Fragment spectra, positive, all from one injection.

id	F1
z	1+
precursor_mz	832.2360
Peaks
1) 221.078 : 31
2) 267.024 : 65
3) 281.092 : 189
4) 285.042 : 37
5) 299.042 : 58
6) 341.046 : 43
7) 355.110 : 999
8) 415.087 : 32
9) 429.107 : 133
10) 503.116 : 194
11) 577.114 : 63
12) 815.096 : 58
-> Likely siloxane background ion. This scan alone may not settle the call. Estimated probability 0.93. Eluted at 66.0 min.

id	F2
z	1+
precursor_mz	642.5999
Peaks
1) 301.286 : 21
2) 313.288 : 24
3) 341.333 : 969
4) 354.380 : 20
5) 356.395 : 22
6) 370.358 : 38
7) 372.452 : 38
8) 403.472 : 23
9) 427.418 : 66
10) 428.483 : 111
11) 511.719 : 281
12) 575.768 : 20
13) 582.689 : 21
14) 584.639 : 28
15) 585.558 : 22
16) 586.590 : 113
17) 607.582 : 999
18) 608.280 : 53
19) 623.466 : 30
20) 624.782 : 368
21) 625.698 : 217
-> Tentative composition C39H80NO5+. Some main peaks are unassigned, so the spectrum may be mixed. Eluted at 66.1 min.

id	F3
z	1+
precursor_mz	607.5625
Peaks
1) 95.085 : 325 C7H11+
2) 96.088 : 13
3) 97.101 : 171 C7H13+
4) 98.104 : 9
5) 99.080 : 8
6) 109.101 : 238 C8H13+
7) 110.104 : 14
8) 111.116 : 106 C8H15+
9) 123.116 : 154 C9H15+
10) 124.120 : 10
11) 125.132 : 27 C9H17+
12) 137.132 : 81 C10H17+
13) 151.148 : 31 C11H19+
14) 165.163 : 18 C12H21+
15) 179.179 : 13 C13H23+
16) 193.195 : 10
17) 249.257 : 48 C18H33+
18) 267.267 : 164 C18H35O+
19) 268.271 : 22
20) 309.278 : 45 C20H37O2+
21) 607.564 : 999 precursor
-> Composition C39H75O4+; not identified further. Estimated probability 1.00. Eluted at 66.1 min.

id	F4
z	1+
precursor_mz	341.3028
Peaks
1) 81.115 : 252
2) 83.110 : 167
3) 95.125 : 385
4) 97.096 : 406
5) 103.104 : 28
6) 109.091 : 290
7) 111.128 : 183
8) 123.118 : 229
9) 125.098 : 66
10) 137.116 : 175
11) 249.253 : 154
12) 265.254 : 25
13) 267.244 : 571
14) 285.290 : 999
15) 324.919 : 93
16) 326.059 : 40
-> Composition C21H41O3+; not identified further. This scan alone may not settle the call. Eluted at 66.2 min.

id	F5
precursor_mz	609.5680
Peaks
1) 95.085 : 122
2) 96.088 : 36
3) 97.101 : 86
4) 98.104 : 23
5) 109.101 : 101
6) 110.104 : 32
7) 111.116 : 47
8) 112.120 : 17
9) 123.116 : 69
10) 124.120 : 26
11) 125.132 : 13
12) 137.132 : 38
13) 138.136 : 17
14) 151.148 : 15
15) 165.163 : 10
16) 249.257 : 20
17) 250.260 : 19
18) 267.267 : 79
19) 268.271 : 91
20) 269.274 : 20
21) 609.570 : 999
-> Tentative composition C39H75O4+. What was isolated is the M+2 isotope of that ion. Estimated probability 0.57. Eluted at 66.2 min.

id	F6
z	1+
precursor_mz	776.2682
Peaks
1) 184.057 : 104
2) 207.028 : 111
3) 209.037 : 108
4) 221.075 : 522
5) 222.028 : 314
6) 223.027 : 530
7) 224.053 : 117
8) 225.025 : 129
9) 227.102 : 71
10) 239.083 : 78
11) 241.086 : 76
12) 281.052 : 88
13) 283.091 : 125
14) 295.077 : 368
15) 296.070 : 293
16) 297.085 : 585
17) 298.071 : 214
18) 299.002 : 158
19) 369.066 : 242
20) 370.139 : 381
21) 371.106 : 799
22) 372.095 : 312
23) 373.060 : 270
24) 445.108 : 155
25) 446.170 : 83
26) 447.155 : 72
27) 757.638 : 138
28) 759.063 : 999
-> Likely siloxane background ion. This scan alone may not settle the call. Estimated probability 0.93. Eluted at 66.2 min.

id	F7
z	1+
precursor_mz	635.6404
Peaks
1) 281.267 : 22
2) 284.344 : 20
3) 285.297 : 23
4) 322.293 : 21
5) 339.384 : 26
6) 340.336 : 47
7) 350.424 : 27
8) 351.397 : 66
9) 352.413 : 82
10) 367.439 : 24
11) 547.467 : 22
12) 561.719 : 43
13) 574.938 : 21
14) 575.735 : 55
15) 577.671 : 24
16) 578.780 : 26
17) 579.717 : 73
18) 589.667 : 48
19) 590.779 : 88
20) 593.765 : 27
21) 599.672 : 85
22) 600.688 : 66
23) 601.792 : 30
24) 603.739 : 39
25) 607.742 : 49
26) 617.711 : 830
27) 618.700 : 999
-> Likely inorganic or metal-containing ion. Estimated probability 0.65. Eluted at 66.3 min.

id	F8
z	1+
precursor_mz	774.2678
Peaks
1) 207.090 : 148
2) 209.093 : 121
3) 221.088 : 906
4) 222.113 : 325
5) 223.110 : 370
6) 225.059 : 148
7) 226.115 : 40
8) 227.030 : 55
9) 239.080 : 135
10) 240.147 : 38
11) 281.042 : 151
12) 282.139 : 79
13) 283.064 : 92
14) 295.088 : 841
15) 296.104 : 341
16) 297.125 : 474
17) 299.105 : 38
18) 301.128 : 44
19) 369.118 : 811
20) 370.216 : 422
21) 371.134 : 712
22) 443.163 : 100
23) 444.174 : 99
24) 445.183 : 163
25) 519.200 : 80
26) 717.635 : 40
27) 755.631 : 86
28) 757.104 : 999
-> Likely siloxane background ion. This scan alone may not settle the call. Estimated probability 0.93. Eluted at 66.3 min.

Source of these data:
Organism or sample type: Homo sapiens
Mass spectrometer: LTQ Orbitrap Velos
Sample: material: primary human microvascular endothelial cells; time: 48 h; extract: MPLEx chloroform phase (lipids); method: lipidomics, positive mode, HSS T3 column, LTQ Orbitrap Velos; treatment: icMERS-CoV infection
Title: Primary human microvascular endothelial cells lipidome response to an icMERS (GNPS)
Tags: omics, lipidomics, MERS-CoV
Repository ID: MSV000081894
